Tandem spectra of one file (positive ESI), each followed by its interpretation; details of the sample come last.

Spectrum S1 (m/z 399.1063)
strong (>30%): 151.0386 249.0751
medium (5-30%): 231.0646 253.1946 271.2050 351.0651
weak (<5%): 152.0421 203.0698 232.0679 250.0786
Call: Tentatively Mitorubrinol, Cc1cc(O)cc(O)c1C(=O)OC1(C)C(=O)C=C2C=C(C=CCO)OC=C2C1=O or a related isomer (C21H18O8, [M+H]+). It comes off at 4.4 min.
Candidates, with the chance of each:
Mitorubrinol, Cc1cc(O)cc(O)c1C(=O)OC1(C)C(=O)C=C2C=C(C=CCO)OC=C2C1=O as [M+H]+ (0.40)
Montagnuphilone A, Cc1cc(O)cc(O)c1C(=O)OC1CC2=C(COC(C=CC(=O)O)=C2)C(=O)C1(C)O as [M+H-H2O]+ (0.04)
other (0.56)
Annotated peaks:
151.0386 C8H7O3+
231.0646 C13H11O4+
249.0751 C13H13O5+

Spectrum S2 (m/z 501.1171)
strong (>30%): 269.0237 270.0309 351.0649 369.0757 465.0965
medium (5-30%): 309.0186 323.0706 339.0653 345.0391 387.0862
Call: Precursor loses 2 H2O to 465.0965, C5H8O4 to 369.0757, C6H10O5 to 339.0653. It comes off at 4.4 min.

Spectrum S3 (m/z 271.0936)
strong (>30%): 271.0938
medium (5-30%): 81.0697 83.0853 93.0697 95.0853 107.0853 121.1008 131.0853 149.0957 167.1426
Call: Best ion formula, uncertain: C14H16NaO4+. This ion alone may not settle the call. It comes off at 4.4 min.
Annotated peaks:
81.0697 C6H9+
83.0853 C6H11+
93.0697 C7H9+
95.0853 C7H11+
107.0853 C8H11+
121.1008 C9H13+
131.0853 C10H11+
149.0957 C10H13O+
271.0938 C14H16NaO4+ (precursor)

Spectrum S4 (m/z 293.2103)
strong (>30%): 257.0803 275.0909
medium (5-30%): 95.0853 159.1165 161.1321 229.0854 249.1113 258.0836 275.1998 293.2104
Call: The ion is C18H29O3+. Much of the strong signal is not assigned to this ion. It comes off at 4.5 min.

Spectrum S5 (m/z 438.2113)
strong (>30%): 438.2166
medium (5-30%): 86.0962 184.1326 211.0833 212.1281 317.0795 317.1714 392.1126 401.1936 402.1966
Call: Small ions: 86.0962 C5H12N+. Commonly read as 86.0962 (leucine or isoleucine immonium), though other structures fit. It comes off at 4.5 min.

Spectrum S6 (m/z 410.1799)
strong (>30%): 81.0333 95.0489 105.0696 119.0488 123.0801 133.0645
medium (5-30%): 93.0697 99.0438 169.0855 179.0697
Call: Best ion formula, uncertain: C20H28NO8+. It comes off at 4.5 min.
Candidates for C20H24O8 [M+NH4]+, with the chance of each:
Vermiculine, CC(=O)CC1CCC(=O)C=CC(=O)OC(CC(C)=O)CCC(=O)C=CC(=O)O1 (0.21)
Vermiculinic acid, CC(=O)C=CCCC(=O)C=CC(=O)OC(CCC(=O)C=CC(=O)O)CC(C)=O (0.13)
other (0.66)
Annotated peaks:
81.0333 C5H5O+
93.0697 C7H9+
95.0489 C6H7O+
99.0438 C5H7O2+
105.0696 C8H9+
119.0488 C8H7O+
123.0801 C8H11O+
133.0645 C9H9O+
169.0855 C9H13O3+
179.0697 C10H11O3+

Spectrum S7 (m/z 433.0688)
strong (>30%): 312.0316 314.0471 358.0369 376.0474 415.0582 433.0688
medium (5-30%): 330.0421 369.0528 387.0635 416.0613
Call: Probably not a sample metabolite as such: iron adduct ion, FeC18H21N2O7+. It comes off at 4.5 min.

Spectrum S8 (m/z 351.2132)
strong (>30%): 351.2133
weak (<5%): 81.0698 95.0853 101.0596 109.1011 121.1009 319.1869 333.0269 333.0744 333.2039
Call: Likely formula C18H32O5 ([M+Na]+, ion C18H32NaO5+). This scan alone may not settle the call. It comes off at 4.5 min.
Annotated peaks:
81.0698 C6H9+
95.0853 C7H11+
101.0596 C5H9O2+
109.1011 C8H13+
121.1009 C9H13+
319.1869 C17H28NaO4+ loss of CH4O
333.2039 C18H30NaO4+ loss of H2O
351.2133 C18H32NaO5+ (precursor)

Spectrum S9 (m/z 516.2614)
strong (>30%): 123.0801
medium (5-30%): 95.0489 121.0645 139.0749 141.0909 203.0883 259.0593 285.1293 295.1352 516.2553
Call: Small ions: 141.0909 C8H13O2+, 123.0801 C8H11O+, 121.0645 C8H9O+, 95.0489 C6H7O+. It comes off at 4.5 min.

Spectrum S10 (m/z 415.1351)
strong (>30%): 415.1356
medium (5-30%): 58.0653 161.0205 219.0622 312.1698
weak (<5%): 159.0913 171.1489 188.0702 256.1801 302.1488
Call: The ion is C20H24NaO8+. This scan alone may not settle the call. It comes off at 4.5 min.

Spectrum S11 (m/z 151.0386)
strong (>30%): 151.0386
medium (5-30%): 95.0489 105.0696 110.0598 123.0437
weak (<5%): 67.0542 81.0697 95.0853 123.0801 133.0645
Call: The ion is C8H7O3+. It comes off at 4.5 min.

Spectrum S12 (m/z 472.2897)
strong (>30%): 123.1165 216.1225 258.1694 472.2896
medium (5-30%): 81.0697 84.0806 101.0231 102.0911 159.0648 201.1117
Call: Best ion formula, uncertain: C24H42NO8+. This scan alone may not settle the call. It comes off at 4.5 min.
Annotated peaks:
81.0697 C6H9+
84.0806 C5H10N+
101.0231 C4H5O3+
102.0911 C5H12NO+
123.1165 C9H15+
159.0648 C7H11O4+
201.1117 C10H17O4+
216.1225 C10H18NO4+
258.1694 C13H24NO4+
472.2896 C24H42NO8+ (precursor)

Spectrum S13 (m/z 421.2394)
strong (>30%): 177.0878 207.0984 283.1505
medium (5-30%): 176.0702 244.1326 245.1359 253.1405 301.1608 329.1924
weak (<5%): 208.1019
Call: [M+H]+ of C16H32N6O7, probably COCOCN(COC)c1nc(N(COC)COC)nc(N(COC)COC)n1. Likely class: Organonitrogen compounds. It comes off at 4.5 min.
Candidates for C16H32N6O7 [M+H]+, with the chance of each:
COCOCN(COC)c1nc(N(COC)COC)nc(N(COC)COC)n1 (0.74)
other (0.26)
Annotated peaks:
176.0702 C10H10NO2+
177.0878 C7H9N6+
207.0984 C8H11N6O+
245.1359 C8H17N6O3+
301.1608 C11H21N6O4+
329.1924 C13H25N6O4+ loss of C3H8O3

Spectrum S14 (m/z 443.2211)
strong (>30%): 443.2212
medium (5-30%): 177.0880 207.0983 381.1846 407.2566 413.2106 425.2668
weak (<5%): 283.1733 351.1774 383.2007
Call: Tentatively COCOCN(COC)c1nc(N(COC)COC)nc(N(COC)COC)n1 or a related isomer (C16H32N6O7, [M+Na]+). It comes off at 4.5 min.
Candidates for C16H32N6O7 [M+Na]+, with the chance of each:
COCOCN(COC)c1nc(N(COC)COC)nc(N(COC)COC)n1 (0.20)
COCN(COC)c1nc(N(COC)COC)nc(N(COC)COCCO)n1 (in silico) (0.04)
other (0.76)
Annotated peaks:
351.1774 C15H23N6O4+ loss of CH9NaO3
381.1846 C14H26N6NaO5+ loss of C2H6O2
383.2007 C14H28N6NaO5+ loss of C2H4O2
413.2106 C15H30N6NaO6+ loss of CH2O
443.2212 C16H32N6NaO7+ (precursor)

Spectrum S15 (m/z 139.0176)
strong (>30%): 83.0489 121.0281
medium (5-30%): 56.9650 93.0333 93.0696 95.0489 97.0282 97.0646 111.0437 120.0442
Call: Probably not a sample metabolite as such: calcium adduct ion, CaC4H7N2O+. This scan alone may not settle the call. It comes off at 4.6 min.

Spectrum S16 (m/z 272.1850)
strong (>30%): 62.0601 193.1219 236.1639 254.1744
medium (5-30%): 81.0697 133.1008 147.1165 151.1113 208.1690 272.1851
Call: A weak lead: NAE 12:2;O2, C14H25NO4, [M+H]+. It comes off at 4.6 min.
Annotated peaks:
62.0601 C2H8NO+
81.0697 C6H9+
133.1008 C10H13+
147.1165 C11H15+
151.1113 C10H15O+
193.1219 C12H17O2+ loss of C2H9NO2
208.1690 C13H22NO+ loss of CH2O2 + H2O
236.1639 C14H22NO2+ loss of 2 H2O
254.1744 C14H24NO3+ loss of H2O
272.1851 C14H26NO4+ (precursor)

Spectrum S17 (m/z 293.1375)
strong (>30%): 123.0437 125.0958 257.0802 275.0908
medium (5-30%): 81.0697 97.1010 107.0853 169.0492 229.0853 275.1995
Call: The ion is C16H21O5+. It comes off at 4.6 min.
Annotated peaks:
81.0697 C6H9+
97.1010 C7H13+
107.0853 C8H11+
123.0437 C7H7O2+
125.0958 C8H13O+
169.0492 C8H9O4+
229.0853 C14H13O3+ loss of C2H8O2

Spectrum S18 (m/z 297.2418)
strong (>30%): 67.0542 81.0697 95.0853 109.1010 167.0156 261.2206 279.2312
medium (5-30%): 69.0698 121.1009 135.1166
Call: Precursor loses H2O to 279.2312, 2 H2O to 261.2206. Small ions: 135.1166 C10H15+, 121.1009 C9H13+, 109.1010 C8H13+, 95.0853 C7H11+, 81.0697 C6H9+, 69.0698 C5H9+, 67.0542 C5H7+. It comes off at 4.6 min.

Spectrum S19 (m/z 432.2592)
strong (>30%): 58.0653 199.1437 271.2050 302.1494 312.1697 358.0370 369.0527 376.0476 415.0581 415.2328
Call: The ion is C22H34N5O4+. Likely class: Carboxylic acids and derivatives. It comes off at 4.6 min.
Annotated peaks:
58.0653 C3H8N+
199.1437 C10H19N2O2+
271.2050 C19H27O+
302.1494 C16H20N3O3+
312.1697 C18H22N3O2+
415.2328 C22H31N4O4+ loss of NH3

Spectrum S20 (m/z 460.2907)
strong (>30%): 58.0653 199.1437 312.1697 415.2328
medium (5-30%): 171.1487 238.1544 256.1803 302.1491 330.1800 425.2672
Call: Candidate ion formulas, none certain: C24H38N5O4+ 0.14. Precursor loses C2H7N to 415.2328. Small ions: 171.1487 C9H19N2O+, 58.0653 C3H8N+. It comes off at 4.6 min.

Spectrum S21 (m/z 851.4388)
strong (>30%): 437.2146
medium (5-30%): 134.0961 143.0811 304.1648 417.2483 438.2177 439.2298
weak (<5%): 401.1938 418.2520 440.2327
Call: Tentatively Tentoxin, CC(C)CC1NC(=O)C(C)N(C)C(=O)CNC(=O)C(=Cc2ccccc2)N(C)C1=O or a related isomer (C22H30N4O4, [2M+Na]+). This ion alone may not settle the call. It comes off at 4.6 min.
Annotated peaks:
134.0961 C9H12N+
143.0811 C6H11N2O2+
304.1648 C16H22N3O3+

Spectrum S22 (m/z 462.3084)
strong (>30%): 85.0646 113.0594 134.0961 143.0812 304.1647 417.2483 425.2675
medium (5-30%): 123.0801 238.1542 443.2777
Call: Small ions: 143.0812 C6H11N2O2+, 134.0961 C9H12N+, 123.0801 C8H11O+, 113.0594 C6H9O2+, 85.0646 C5H9O+. It comes off at 4.7 min.

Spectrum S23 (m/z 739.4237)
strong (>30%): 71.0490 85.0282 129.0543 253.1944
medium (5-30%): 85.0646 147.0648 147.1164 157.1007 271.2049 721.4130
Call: Tentatively CC1OC(OC2C(OC3CCC4(C)C(=CCC5C4CCC4(C)C5CC5OC6(CCC(CO)CO6)C(C)C54)C3)OC(CO)C(O)C2O)C(O)C(O)C1O or a related isomer (C39H62O13, [M+H]+). Likely class: Steroids and steroid derivatives. It comes off at 4.7 min.
Annotated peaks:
71.0490 C4H7O+
85.0282 C4H5O2+
85.0646 C5H9O+
129.0543 C6H9O3+
147.0648 C6H11O4+
147.1164 C11H15+
157.1007 C12H13+
253.1944 C19H25+
271.2049 C19H27O+
721.4130 C39H61O12+ loss of H2O

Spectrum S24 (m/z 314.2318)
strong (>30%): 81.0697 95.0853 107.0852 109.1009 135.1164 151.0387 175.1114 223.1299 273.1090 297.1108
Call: Best ion formula, uncertain: C17H32NO4+. It comes off at 4.7 min.
Annotated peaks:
81.0697 C6H9+
95.0853 C7H11+
107.0852 C8H11+
109.1009 C8H13+
135.1164 C10H15+
151.0387 C8H7O3+

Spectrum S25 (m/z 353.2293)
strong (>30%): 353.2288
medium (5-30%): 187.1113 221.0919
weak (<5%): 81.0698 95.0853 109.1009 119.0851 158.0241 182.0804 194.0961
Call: Small ions: 119.0851 C9H11+, 109.1009 C8H13+, 95.0853 C7H11+, 81.0698 C6H9+. It comes off at 4.7 min.

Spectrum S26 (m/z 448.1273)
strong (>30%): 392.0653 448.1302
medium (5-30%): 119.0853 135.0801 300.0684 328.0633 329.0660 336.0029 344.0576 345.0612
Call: Probably not a sample metabolite as such: iron adduct ion, FeC14H34NO9S+. It comes off at 4.7 min.

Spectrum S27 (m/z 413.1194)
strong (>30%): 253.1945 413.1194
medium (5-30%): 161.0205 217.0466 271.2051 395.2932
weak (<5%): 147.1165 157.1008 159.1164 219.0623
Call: Likely formula C20H22O8 ([M+Na]+, ion C20H22NaO8+). It comes off at 4.7 min.

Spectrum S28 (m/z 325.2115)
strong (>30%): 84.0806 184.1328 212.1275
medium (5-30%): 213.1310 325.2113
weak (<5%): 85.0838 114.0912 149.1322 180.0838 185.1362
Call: Best ion formula, uncertain: C17H29N2O4+. May be an in-source fragment. It comes off at 4.7 min.
Annotated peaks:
84.0806 C5H10N+
184.1328 C10H18NO2+
212.1275 C11H18NO3+
325.2113 C17H29N2O4+ (precursor)

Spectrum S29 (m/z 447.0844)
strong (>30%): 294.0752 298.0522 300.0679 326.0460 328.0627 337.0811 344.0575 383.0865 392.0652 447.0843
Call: Likely formula C20H18N2O8S ([M+H]+, ion C20H19N2O8S+). It comes off at 4.7 min.
Annotated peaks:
294.0752 C17H12NO4+
298.0522 C16H12NO3S+
300.0679 C16H14NO3S+
328.0627 C17H14NO4S+
337.0811 C18H13N2O5+
344.0575 C17H14NO5S+
383.0865 C19H15N2O7+ loss of CH4OS
392.0652 C17H16N2O7S+•
447.0843 C20H19N2O8S+ (precursor)

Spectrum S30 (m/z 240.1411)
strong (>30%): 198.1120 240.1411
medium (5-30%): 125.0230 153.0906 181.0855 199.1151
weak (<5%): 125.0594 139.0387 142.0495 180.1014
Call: Best ion formula, uncertain: C12H19N2O3+. The selected precursor is its M+1 isotope peak. It comes off at 4.7 min.

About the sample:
Sample origin: Alternaria
Acquired on: Q Exactive
Run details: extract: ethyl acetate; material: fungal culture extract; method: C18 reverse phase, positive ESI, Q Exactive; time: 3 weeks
Study: Chemical and Genetic Fungal Diversity
Repository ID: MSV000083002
